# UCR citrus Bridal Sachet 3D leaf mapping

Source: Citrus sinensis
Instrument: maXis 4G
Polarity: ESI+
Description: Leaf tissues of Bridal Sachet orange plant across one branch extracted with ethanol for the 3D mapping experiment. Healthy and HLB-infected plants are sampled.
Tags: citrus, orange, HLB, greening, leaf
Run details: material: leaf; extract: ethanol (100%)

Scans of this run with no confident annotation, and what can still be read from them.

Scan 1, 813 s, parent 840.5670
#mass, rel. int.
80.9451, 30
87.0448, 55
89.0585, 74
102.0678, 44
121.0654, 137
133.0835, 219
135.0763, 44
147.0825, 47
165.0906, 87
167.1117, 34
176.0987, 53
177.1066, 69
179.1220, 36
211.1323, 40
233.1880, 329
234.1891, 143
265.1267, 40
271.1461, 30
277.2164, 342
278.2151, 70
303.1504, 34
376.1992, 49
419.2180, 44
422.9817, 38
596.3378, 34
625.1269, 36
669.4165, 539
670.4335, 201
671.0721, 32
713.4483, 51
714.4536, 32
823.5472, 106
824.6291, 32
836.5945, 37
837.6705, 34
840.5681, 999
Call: Ion formula probably C42H82NO15+. A better scan would help confirm this.
Assigned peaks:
87.0448 = C4H7O2+
89.0585 = C4H9O2+
121.0654 = C8H9O+
165.0906 = C10H13O2+
211.1323 = C12H19O3+
233.1880 = C16H25O+
265.1267 = C11H21O7+
271.1461 = C21H19+
277.2164 = C18H29O2+
419.2180 = C27H31O4+
670.4335 = C32H64NO13+
840.5681 = C42H82NO15+ precursor

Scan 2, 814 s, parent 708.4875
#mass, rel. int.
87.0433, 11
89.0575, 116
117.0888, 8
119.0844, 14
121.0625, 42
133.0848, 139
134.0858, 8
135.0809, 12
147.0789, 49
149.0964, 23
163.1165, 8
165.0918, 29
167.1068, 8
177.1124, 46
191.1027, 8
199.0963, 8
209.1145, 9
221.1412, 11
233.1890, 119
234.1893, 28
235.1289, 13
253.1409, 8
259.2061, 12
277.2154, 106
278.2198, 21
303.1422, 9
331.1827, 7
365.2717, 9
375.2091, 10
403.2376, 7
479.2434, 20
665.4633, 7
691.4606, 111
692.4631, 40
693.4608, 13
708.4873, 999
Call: [M+NH4]+ of C36H66O12; best candidate, uncertain: Octoxynol-11, CC(C)(C)CC(C)(C)c1ccc(OCCOCCOCCOCCOCCOCCOCCOCCOCCOCCOCCO)cc1.
Chance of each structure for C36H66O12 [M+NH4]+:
Octoxynol-11, CC(C)(C)CC(C)(C)c1ccc(OCCOCCOCCOCCOCCOCCOCCOCCOCCOCCOCCO)cc1, p=50%
CCCCCCCCc1ccc(OCCOCCOCCOCCOCCOCCOCCOCCOCCOCCOCCO)cc1, p=11%
not listed, p=39%
Assigned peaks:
87.0433 = C4H7O2+
119.0844 = C9H11+
133.0848 = C6H13O3+
135.0809 = C9H11O+
147.0789 = C10H11O+
149.0964 = C10H13O+
165.0918 = C10H13O2+
167.1068 = C10H15O2+
177.1124 = C8H17O4+
199.0963 = C10H15O4+
209.1145 = C12H17O3+
233.1890 = C16H25O+
253.1409 = C14H21O4+
259.2061 = C18H27O+
277.2154 = C18H29O2+
303.1422 = C14H23O7+
375.2091 = C29H27+
479.2434 = C22H39O11+
691.4606 = C36H67O12+
708.4873 = C36H70NO12+ precursor

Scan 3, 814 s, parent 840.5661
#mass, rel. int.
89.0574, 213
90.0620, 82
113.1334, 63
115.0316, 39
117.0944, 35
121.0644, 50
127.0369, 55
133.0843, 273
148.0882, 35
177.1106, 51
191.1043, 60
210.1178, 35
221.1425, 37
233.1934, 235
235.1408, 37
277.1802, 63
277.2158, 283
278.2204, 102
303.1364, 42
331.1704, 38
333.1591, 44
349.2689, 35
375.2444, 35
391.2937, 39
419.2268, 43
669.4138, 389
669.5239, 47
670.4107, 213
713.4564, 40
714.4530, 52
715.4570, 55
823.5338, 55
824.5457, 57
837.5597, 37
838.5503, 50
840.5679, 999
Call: Ion C42H82NO15+, likely [M+NH4]+ of C42H78O15; structure open. A better scan would help confirm this.
Chance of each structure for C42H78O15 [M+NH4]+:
Triton X-100.14, CC(C)(C)CC(C)(C)c1ccc(OCCOCCOCCOCCOCCOCCOCCOCCOCCOCCOCCOCCOCCOCCO)cc1, p=25%
CCCCCCCCc1ccc(OCCOCCOCCOCCOCCOCCOCCOCCOCCOCCOCCOCCOCCOCCO)cc1, p=14%
not listed, p=61%
Assigned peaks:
113.1334 = C8H17+
121.0644 = C8H9O+
133.0843 = C6H13O3+
177.1106 = C8H17O4+
191.1043 = C12H15O2+
277.1802 = C17H25O3+
277.2158 = C18H29O2+
303.1364 = C21H19O2+
331.1704 = C23H23O2+
419.2268 = C20H35O9+
669.5239 = C39H73O8+
823.5338 = C42H79O15+
840.5679 = C42H82NO15+ precursor

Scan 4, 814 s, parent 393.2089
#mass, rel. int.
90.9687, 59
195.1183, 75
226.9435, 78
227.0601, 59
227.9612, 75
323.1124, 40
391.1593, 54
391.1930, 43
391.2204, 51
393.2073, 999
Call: Ion formula probably C16H34NaO9+. This ion alone may not settle the call.

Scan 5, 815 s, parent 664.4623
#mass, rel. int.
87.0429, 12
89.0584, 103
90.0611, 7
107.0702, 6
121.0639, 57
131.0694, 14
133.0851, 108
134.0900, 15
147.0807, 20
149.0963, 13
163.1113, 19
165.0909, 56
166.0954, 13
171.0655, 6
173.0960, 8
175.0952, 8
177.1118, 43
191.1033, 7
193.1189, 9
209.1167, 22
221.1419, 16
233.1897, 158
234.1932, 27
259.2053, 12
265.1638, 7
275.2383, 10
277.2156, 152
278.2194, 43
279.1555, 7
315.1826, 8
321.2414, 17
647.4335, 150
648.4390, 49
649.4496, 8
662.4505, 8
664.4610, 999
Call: [M+NH4]+ of C34H62O11; best candidate, uncertain: Oxtoxynol-10, CC(C)(C)CC(C)(C)c1ccc(OCCOCCOCCOCCOCCOCCOCCOCCOCCOCCO)cc1. Class: Benzene and substituted derivatives.
Chance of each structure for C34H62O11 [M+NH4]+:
Oxtoxynol-10, CC(C)(C)CC(C)(C)c1ccc(OCCOCCOCCOCCOCCOCCOCCOCCOCCOCCO)cc1, p=59%
CCCCCCCCc1ccc(OCCOCCOCCOCCOCCOCCOCCOCCOCCOCCO)cc1, p=10%
CCCCCC(C)(C)c1ccc(OCCOCCOCCOCCOCCOCCOCCOCCOCCOCCO)cc1, p=4%
not listed, p=27%
Assigned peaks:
87.0429 = C4H7O2+
89.0584 = C4H9O2+
121.0639 = C8H9O+
131.0694 = C6H11O3+
133.0851 = C6H13O3+
147.0807 = C10H11O+
149.0963 = C10H13O+
163.1113 = C11H15O+
165.0909 = C10H13O2+
171.0655 = C8H11O4+
173.0960 = C12H13O+
175.0952 = C8H15O4+
177.1118 = C8H17O4+
209.1167 = C12H17O3+
233.1897 = C16H25O+
259.2053 = C18H27O+
265.1638 = C12H25O6+
275.2383 = C19H31O+
277.2156 = C18H29O2+
279.1555 = C16H23O4+
321.2414 = C20H33O3+
647.4335 = C34H63O11+
664.4610 = C34H66NO11+ precursor

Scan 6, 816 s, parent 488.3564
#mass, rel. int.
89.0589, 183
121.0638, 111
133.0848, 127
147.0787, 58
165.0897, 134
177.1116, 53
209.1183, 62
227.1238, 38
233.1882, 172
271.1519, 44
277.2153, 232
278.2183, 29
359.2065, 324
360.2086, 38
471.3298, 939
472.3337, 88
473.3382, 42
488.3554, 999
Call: [M+NH4]+ of C26H46O7, probably CC(C)(C)CC(C)(C)c1ccc(OCCOCCOCCOCCOCCOCCO)cc1. Class: Benzene and substituted derivatives.
Chance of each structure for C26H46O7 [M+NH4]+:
CC(C)(C)CC(C)(C)c1ccc(OCCOCCOCCOCCOCCOCCO)cc1, p=77%
not listed, p=23%
Assigned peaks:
121.0638 = C8H9O+
147.0787 = C10H11O+
165.0897 = C10H13O2+
233.1882 = C16H25O+ (*CCOc1ccc(C(C)(C)CC(C)(C)C)cc1)
271.1519 = C14H23O5+
359.2065 = C18H31O7+ (*c1ccc(OCCOCCOCCOCCOCCOCCO)cc1)
471.3298 = C26H47O7+
488.3554 = C26H50NO7+ precursor

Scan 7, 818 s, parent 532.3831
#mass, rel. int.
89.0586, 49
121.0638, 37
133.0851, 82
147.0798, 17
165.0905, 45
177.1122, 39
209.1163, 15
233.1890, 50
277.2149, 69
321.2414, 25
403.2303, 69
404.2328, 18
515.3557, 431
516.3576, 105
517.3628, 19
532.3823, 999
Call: [M+NH4]+ of C28H50O8, probably CC(C)(C)CC(C)(C)c1ccc(OCCOCCOCCOCCOCCOCCOCCO)cc1. Class: Benzene and substituted derivatives.
Chance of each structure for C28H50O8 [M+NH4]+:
CC(C)(C)CC(C)(C)c1ccc(OCCOCCOCCOCCOCCOCCOCCO)cc1, p=76%
CCCCCC(C)(C)c1ccc(OCCOCCOCCOCCOCCOCCOCCO)cc1, p=4%
not listed, p=20%
Assigned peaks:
121.0638 = C8H9O+
165.0905 = C10H13O2+
233.1890 = C16H25O+ (*CCOc1ccc(C(C)(C)CC(C)(C)C)cc1)
277.2149 = C18H29O2+ (*CCOCCOc1ccc(C(C)(C)CC(C)(C)C)cc1)
403.2303 = C20H35O8+ (*c1ccc(OCCOCCOCCOCCOCCOCCOCCO)cc1)
515.3557 = C28H51O8+
532.3823 = C28H54NO8+ precursor

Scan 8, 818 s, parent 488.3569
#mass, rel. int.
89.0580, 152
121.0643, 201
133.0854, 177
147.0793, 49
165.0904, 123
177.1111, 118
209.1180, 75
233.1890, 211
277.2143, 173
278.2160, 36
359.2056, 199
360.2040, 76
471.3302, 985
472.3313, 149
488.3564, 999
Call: [M+NH4]+ of C26H46O7, probably CC(C)(C)CC(C)(C)c1ccc(OCCOCCOCCOCCOCCOCCO)cc1. Class: Benzene and substituted derivatives.
Chance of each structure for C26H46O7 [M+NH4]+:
CC(C)(C)CC(C)(C)c1ccc(OCCOCCOCCOCCOCCOCCO)cc1, p=76%
not listed, p=24%
Assigned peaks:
121.0643 = C8H9O+
147.0793 = C10H11O+
165.0904 = C10H13O2+
209.1180 = C12H17O3+
233.1890 = C16H25O+ (*CCOc1ccc(C(C)(C)CC(C)(C)C)cc1)
359.2056 = C18H31O7+ (*c1ccc(OCCOCCOCCOCCOCCOCCO)cc1)
471.3302 = C26H47O7+
488.3564 = C26H50NO7+ precursor

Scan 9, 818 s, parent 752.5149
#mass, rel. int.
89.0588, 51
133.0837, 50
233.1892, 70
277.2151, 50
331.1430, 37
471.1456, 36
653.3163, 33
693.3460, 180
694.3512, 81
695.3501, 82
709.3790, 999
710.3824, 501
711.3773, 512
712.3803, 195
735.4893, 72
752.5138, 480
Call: The ion is C38H74NO13+. Much of the strong signal is not assigned to this ion.

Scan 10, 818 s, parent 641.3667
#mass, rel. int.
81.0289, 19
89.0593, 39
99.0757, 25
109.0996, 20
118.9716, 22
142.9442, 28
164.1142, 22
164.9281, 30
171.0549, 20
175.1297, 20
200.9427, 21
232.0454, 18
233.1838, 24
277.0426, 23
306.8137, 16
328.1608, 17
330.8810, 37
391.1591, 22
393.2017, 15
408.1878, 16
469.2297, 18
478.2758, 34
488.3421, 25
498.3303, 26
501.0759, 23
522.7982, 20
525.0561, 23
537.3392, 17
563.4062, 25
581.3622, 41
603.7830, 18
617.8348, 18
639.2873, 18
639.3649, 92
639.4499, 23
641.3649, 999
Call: The ion is C32H58KO10+. This ion alone may not settle the call.

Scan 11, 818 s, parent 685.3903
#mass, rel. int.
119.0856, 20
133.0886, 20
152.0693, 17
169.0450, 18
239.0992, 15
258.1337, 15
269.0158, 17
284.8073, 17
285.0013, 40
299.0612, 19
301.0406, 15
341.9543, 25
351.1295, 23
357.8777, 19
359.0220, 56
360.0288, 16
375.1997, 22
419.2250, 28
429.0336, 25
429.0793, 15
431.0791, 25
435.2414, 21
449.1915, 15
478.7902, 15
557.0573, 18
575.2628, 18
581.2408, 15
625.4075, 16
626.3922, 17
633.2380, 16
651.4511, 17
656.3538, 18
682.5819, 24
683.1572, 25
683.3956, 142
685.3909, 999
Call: The ion is C34H62KO11+. This ion alone may not settle the call.

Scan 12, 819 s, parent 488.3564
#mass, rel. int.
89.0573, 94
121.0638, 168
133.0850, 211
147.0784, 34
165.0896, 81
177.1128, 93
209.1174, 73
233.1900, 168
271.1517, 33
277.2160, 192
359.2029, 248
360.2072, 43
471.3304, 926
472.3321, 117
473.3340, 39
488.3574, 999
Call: [M+NH4]+ of C26H46O7, probably CC(C)(C)CC(C)(C)c1ccc(OCCOCCOCCOCCOCCOCCO)cc1. Class: Benzene and substituted derivatives.
Chance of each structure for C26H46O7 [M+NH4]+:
CC(C)(C)CC(C)(C)c1ccc(OCCOCCOCCOCCOCCOCCO)cc1, p=76%
not listed, p=24%
Assigned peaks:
121.0638 = C8H9O+
165.0896 = C10H13O2+
209.1174 = C12H17O3+
233.1900 = C16H25O+ (*CCOc1ccc(C(C)(C)CC(C)(C)C)cc1)
359.2029 = C18H31O7+ (*c1ccc(OCCOCCOCCOCCOCCOCCO)cc1)
471.3304 = C26H47O7+
488.3574 = C26H50NO7+ precursor

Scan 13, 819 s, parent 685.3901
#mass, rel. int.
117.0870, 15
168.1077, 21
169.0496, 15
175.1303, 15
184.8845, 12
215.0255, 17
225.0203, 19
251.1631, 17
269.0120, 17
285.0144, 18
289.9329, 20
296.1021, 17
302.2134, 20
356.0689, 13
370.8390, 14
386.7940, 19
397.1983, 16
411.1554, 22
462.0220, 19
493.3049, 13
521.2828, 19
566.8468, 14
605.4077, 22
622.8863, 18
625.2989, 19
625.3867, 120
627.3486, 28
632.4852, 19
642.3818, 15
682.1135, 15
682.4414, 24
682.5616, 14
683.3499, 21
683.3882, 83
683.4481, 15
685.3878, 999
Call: The ion is C34H62KO11+. This ion alone may not settle the call.

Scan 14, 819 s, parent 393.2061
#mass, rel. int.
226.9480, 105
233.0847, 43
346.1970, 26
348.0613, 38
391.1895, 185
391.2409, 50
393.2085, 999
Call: The ion is C16H34NaO9+. This ion alone may not settle the call.

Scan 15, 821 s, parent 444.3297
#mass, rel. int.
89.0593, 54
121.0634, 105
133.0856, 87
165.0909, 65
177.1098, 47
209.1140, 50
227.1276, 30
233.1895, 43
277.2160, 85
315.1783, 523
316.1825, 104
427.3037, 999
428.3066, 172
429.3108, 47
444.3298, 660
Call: [M+NH4]+ of C24H42O6, probably CC(C)(C)CC(C)(C)c1ccc(OCCOCCOCCOCCOCCO)cc1. Class: Benzene and substituted derivatives.
Chance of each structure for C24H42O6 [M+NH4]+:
CC(C)(C)CC(C)(C)c1ccc(OCCOCCOCCOCCOCCO)cc1, p=75%
CCCCCC(C)(C)c1ccc(OCCOCCOCCOCCOCCO)cc1, p=5%
not listed, p=20%
Assigned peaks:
121.0634 = C8H9O+
165.0909 = C10H13O2+
233.1895 = C16H25O+ (*CCOc1ccc(C(C)(C)CC(C)(C)C)cc1)
315.1783 = C16H27O6+ (*c1ccc(OCCOCCOCCOCCOCCO)cc1)
427.3037 = C24H43O6+
444.3298 = C24H46NO6+ precursor

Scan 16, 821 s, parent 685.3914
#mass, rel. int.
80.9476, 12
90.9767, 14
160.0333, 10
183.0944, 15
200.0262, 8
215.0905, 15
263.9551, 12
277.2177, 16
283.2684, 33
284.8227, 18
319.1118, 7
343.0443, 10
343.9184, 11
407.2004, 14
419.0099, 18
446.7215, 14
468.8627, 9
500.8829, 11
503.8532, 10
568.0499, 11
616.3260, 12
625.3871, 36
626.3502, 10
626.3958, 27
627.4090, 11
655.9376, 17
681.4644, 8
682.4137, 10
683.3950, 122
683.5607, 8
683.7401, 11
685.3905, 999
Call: The ion is C34H62KO11+. This ion alone may not settle the call.
